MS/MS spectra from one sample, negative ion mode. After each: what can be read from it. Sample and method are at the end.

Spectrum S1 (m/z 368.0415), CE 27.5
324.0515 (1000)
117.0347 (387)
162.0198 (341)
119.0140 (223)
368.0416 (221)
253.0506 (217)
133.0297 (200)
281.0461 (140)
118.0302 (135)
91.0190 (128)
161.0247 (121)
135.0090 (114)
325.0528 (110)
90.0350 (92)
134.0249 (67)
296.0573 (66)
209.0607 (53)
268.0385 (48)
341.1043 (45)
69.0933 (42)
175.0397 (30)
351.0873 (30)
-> Ion formula probably C18H10NO8-.
Assigned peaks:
- 90.0350: C6H4N-
- 117.0347: C8H5O-
- 118.0302: C7H4NO-
- 133.0297: C8H5O2-
- 134.0249: C7H4NO2-
- 161.0247: C9H5O3-
- 253.0506: C15H9O4-
- 281.0461: C16H9O5- loss of C2HNO3
- 296.0573: C16H10NO5- loss of C2O3
- 324.0515: C17H10NO6- loss of CO2
- 368.0416: precursor

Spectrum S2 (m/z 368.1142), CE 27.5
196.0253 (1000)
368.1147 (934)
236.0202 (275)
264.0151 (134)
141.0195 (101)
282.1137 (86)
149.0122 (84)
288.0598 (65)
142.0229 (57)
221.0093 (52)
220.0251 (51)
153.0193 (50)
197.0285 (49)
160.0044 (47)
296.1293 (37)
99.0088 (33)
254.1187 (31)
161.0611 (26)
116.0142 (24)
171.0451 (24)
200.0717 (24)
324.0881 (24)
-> Ion C20H18NO6-, likely [M-H]- of C20H19NO6; structure open.
Assigned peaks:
- 141.0195: C6H5O4-
- 153.0193: C7H5O4-
- 196.0253: C8H6NO5-
- 220.0251: C10H6NO5-
- 236.0202: C10H6NO6-
- 282.1137: C17H16NO3- loss of C3H2O3
- 368.1147: precursor

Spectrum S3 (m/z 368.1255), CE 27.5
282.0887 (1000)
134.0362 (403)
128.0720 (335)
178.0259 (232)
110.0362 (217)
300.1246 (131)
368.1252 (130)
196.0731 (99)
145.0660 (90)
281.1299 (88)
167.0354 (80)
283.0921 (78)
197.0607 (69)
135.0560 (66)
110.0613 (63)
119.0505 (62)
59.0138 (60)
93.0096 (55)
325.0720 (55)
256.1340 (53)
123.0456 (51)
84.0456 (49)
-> Ion formula probably C19H18N3O5-.
Assigned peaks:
- 59.0138: C2H3O2-
- 84.0456: C4H6NO-
- 93.0096: C4HN2O-
- 110.0362: C4H4N3O-
- 110.0613: C6H8NO-
- 119.0505: C8H7O-
- 123.0456: C7H7O2-
- 128.0720: C6H10NO2-
- 134.0362: C6H4N3O-
- 135.0560: C7H7N2O-
- 145.0660: C10H9O-
- 167.0354: C8H7O4-
- 178.0259: C7H4N3O3-
- 196.0731: C8H10N3O3-
- 197.0607: C13H9O2-
- 256.1340: C16H18NO2-
- 281.1299: C17H17N2O2- loss of C2HNO3
- 282.0887: C15H12N3O3- loss of C4H6O2
- 300.1246: C17H18NO4- loss of C2N2O
- 368.1252: precursor

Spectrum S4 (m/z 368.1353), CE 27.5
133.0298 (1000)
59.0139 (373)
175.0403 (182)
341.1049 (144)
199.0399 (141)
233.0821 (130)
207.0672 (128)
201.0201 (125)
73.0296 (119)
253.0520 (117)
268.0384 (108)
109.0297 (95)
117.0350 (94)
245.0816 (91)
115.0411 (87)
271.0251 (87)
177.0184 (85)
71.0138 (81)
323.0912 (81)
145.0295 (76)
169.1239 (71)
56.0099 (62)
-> Ranked ion formulas (unconfirmed): C17H22NO8- (score 0.86, explains 75%). Top candidate: [M-H]- of C17H23NO8. Under C17H22NO8-: peaks explained: 245.0816 C14H13O4-, 233.0821 C13H13O4-, 207.0672 C11H11O4-, 199.0399 C12H7O3-, 175.0403 C10H7O3-, 169.1239 C10H17O2-, 145.0295 C9H5O2-, 133.0298 C8H5O2-, 117.0350 C8H5O-, 115.0411 C5H7O3-, 109.0297 C6H5O2-, 73.0296 C3H5O2-, 71.0138 C3H3O2-, 59.0139 C2H3O2-. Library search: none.

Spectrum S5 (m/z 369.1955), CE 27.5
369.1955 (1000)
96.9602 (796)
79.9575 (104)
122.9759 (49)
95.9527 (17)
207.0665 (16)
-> Ion C16H33O7S-, likely [M-H]- of C16H34O7S; structure open.
Assigned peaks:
- 96.9602: HO4S-
- 122.9759: C2H3O4S-
- 369.1955: precursor
Structure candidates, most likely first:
- 0.46 2-[2-(2-decoxyethoxy)ethoxy]ethyl hydrogen sulfate, CCCCCCCCCCOCCOCCOCCOS(=O)(=O)O as [M-H]-
- 0.11 C12-ae1s (tentative), CCCCCCCCCCCCOCCOS(=O)(=O)O as [M+CH3COO]-
- 0.43 something else

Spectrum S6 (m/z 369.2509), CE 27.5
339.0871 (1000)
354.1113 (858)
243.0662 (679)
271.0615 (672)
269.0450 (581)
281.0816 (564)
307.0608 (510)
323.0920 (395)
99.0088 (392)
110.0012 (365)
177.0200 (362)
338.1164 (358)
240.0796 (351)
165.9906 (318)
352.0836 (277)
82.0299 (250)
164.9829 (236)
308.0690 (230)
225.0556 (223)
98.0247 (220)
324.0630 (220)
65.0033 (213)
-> Small ions: 99.0088 C4H3O3-, 98.0247 C4H4NO2-, 82.0299 C4H4NO-. Formula: undetermined. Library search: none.

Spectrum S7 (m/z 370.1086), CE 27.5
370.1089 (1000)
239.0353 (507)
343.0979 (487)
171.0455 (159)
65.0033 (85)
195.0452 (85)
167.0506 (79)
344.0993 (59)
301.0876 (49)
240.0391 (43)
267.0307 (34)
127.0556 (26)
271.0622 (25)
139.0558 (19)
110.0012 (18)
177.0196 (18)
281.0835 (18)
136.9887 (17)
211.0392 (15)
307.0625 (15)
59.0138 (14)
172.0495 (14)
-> Losses from the precursor: HCN to 343.0979. Small ions: 127.0556 C10H7-. Ranked ion formulas (unconfirmed): C15H20N3O6S- (score 0.16, explains 91%). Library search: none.

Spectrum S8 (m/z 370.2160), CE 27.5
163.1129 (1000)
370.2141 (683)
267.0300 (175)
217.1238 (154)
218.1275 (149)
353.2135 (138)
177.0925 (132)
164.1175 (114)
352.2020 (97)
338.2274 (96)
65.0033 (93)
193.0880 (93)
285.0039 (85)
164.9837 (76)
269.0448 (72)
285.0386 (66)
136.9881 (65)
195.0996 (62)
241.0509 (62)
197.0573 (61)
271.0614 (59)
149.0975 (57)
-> Small ions: 163.1129 C11H15O-, 149.0975 C10H13O-. Ranked ion formulas (unconfirmed): C19H33NO4P- (score 0.27, explains 47%). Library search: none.

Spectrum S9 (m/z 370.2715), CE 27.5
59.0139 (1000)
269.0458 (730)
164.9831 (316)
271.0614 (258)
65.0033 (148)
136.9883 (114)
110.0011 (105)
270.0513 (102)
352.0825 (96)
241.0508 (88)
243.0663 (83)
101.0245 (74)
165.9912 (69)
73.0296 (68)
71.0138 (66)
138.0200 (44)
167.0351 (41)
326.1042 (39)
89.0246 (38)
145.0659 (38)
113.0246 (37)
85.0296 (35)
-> Small ions: 101.0245 C4H5O3-, 73.0296 C3H5O2-, 71.0138 C3H3O2-, 59.0139 C2H3O2-. Formula: undetermined. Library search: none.

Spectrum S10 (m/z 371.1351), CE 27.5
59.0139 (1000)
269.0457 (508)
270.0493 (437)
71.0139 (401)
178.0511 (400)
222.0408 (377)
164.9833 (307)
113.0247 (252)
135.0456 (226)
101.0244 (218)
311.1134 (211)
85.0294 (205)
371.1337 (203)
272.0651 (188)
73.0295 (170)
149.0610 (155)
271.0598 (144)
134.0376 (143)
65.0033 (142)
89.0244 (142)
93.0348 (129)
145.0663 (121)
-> Ion formula probably C17H23O9-.
Assigned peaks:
- 59.0139: C2H3O2-
- 65.0033: C4HO-
- 71.0139: C3H3O2-
- 73.0295: C3H5O2-
- 85.0294: C4H5O2-
- 89.0244: C3H5O3-
- 93.0348: C6H5O-
- 101.0244: C4H5O3-
- 113.0247: C5H5O3-
- 134.0376: C8H6O2-•
- 135.0456: C8H7O2-
- 145.0663: C10H9O-
- 149.0610: C9H9O2-
- 269.0457: C15H9O5-
- 311.1134: C15H19O7- loss of C2H4O2
- 371.1337: precursor

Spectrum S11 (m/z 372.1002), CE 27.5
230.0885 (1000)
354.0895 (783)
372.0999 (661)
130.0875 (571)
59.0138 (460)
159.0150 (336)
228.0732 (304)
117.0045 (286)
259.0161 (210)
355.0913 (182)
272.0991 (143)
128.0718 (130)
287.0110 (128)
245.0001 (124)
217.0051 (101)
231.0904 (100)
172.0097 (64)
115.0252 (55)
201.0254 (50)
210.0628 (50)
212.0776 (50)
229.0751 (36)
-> Losses from the precursor: H2O to 354.0895. Ranked ion formulas (unconfirmed): C16H17F3N3O2S- (score 0.79, explains 95%). Top candidate: [M-H]- of C16H18F3N3O2S. Under C16H17F3N3O2S-: main product ions: 354.0895 C16H15F3N3OS-, 287.0110 C11H6F3N2O2S-, 259.0161 C10H6F3N2OS-, 245.0001 C9H4F3N2OS-, 217.0051 C8H4F3N2S-, 130.0875 C6H12NO2-, 128.0718 C6H10NO2-, 59.0138 C2H3O2-. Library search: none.

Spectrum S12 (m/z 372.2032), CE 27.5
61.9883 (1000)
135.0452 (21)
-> Ion formula probably C18H30NO7-.

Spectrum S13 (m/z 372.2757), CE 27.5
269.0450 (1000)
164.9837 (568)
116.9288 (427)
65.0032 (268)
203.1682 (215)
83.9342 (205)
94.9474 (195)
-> Ion formula probably C20H38NO5-. Some main peaks are unassigned, so the spectrum may be mixed.

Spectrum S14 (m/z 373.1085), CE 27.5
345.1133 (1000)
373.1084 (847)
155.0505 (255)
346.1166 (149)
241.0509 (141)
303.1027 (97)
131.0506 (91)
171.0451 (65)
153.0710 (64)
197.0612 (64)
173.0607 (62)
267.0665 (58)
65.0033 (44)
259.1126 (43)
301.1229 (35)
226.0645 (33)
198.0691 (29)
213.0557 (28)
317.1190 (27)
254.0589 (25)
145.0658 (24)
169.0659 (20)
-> Ion formula probably C23H17O5-.
Assigned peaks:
- 65.0033: C4HO-
- 131.0506: C9H7O-
- 153.0710: C12H9-
- 155.0505: C11H7O-
- 171.0451: C11H7O2-
- 173.0607: C11H9O2-
- 197.0612: C13H9O2-
- 241.0509: C14H9O4-
- 259.1126: C19H15O-
- 267.0665: C16H11O4-
- 303.1027: C20H15O3- loss of C3H2O2
- 345.1133: C22H17O4- loss of CO
- 373.1084: precursor

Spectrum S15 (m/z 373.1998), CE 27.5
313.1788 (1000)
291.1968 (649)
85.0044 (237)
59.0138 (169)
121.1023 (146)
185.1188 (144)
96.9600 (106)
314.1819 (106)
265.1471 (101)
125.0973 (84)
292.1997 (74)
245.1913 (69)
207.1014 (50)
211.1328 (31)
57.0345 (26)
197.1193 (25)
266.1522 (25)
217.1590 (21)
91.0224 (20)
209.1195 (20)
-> Losses from the precursor: C2H4O2 to 313.1788. Small ions: 125.0973 C8H13O-, 121.1023 C9H13-, 59.0138 C2H3O2-. Formula: undetermined. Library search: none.

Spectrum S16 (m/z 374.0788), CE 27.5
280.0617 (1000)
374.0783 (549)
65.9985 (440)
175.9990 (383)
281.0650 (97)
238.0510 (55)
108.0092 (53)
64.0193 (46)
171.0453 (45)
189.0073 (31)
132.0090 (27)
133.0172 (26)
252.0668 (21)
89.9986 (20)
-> Ranked ion formulas (unconfirmed): C15H15F3N3O3S- (score 0.78, explains 97%); C20H12N3O5- (score 0.17, explains 91%). Top candidate: [M-H]- of C15H16F3N3O3S. Under C15H15F3N3O3S-: main product ions: 280.0617 C14H12F2NOS-, 238.0510 C12H10F2NS-, 175.9990 C6H4F2NOS-, 171.0453 C11H7O2-, 65.9985 C3NO-, 64.0193 C4H2N-. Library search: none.

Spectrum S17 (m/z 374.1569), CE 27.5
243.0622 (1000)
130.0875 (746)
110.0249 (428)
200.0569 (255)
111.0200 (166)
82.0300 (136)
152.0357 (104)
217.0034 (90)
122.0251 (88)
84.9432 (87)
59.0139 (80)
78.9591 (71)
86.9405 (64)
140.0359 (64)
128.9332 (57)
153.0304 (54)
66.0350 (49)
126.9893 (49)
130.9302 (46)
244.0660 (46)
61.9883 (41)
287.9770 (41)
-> Ion formula probably C15H24N3O8-.
Assigned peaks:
- 59.0139: C2H3O2-
- 66.0350: C4H4N-
- 82.0300: C4H4NO-
- 110.0249: C5H4NO2-
- 111.0200: C4H3N2O2-
- 122.0251: C6H4NO2-
- 126.9893: CH3O7-
- 130.0875: C6H12NO2-
- 140.0359: C6H6NO3-
- 152.0357: C7H6NO3-
- 153.0304: C6H5N2O3-
- 200.0569: C8H10NO5-
- 243.0622: C9H11N2O6-

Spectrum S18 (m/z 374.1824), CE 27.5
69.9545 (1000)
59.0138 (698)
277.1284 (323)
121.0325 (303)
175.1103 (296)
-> Ion formula probably C17H28NO8-. Some main peaks are unassigned, so the spectrum may be mixed.

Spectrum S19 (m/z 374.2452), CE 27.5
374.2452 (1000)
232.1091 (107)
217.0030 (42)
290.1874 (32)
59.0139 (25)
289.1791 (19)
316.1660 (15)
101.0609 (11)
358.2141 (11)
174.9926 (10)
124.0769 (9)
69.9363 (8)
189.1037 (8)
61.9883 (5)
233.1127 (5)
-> Ion C21H32N3O3-, likely [M-H]- of C21H33N3O3; structure open.
Assigned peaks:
- 59.0139: C2H3O2-
- 101.0609: C5H9O2-
- 124.0769: C7H10NO-
- 189.1037: C11H13N2O-
- 232.1091: C12H14N3O2-
- 289.1791: C16H23N3O2-•
- 290.1874: C16H24N3O2- loss of C5H8O
- 316.1660: C17H22N3O3- loss of C4H10
- 358.2141: C20H28N3O3- loss of CH4
- 374.2452: precursor
Structure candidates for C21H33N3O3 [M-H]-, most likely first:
- 0.47 CC(C)(C)C(=O)Nc1cc(NC(=O)C(C)(C)C)cc(NC(=O)C(C)(C)C)c1
- 0.04 CC(C)(C)C(=O)Nc1ccc(NC(=O)C(C)(C)C)c(NC(=O)C(C)(C)C)c1
- 0.04 N-[3,5-bis(2-methylbutanoylamino)phenyl]-2-methylbutanamide, CCC(C)C(=O)Nc1cc(NC(=O)C(C)CC)cc(NC(=O)C(C)CC)c1
- 0.45 something else

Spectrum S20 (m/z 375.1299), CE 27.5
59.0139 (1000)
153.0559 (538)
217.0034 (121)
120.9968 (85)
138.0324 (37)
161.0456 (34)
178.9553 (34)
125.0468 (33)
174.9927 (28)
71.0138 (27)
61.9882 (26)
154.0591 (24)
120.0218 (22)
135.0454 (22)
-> Likely vanilloloside, COc1cc(CO)ccc1OC1OC(CO)C(O)C(O)C1O or a close isomer (C14H20O8, [M+CH3COO]-). Class: Organooxygen compounds.
Assigned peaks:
- 59.0139: C2H3O2-
- 153.0559: C8H9O3-
Structure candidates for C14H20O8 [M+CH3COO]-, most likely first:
- 0.86 vanilloloside, COc1cc(CO)ccc1OC1OC(CO)C(O)C(O)C1O
- 0.14 something else

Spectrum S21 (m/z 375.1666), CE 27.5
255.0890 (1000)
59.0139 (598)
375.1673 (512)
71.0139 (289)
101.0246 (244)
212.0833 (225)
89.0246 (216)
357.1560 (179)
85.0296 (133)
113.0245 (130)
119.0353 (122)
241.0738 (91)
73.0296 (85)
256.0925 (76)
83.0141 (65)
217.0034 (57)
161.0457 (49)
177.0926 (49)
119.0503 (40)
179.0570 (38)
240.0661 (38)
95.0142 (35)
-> Ion C17H27O9-, likely [M-H]- of C17H28O9; structure open.
Assigned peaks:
- 59.0139: C2H3O2-
- 71.0139: C3H3O2-
- 73.0296: C3H5O2-
- 83.0141: C4H3O2-
- 85.0296: C4H5O2-
- 89.0246: C3H5O3-
- 101.0246: C4H5O3-
- 113.0245: C5H5O3-
- 119.0353: C4H7O4-
- 119.0503: C8H7O-
- 161.0457: C6H9O5-
- 177.0926: C11H13O2-
- 357.1560: C17H25O8- loss of H2O
- 375.1673: precursor

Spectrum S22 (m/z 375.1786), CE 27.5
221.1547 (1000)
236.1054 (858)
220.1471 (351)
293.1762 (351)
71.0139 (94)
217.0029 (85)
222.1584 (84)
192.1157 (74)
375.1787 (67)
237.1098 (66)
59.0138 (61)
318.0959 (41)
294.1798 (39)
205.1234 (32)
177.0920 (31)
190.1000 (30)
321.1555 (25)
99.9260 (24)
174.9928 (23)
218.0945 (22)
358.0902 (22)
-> Small ions: 71.0139 C3H3O2-, 59.0138 C2H3O2-. Formula: undetermined. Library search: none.

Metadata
Species named by the depositors: Scutellaria barbata
MS platform: Q Exactive
Dataset: Reference metabolome of Scutellaria barbata, several tissues, redundant spectra removed
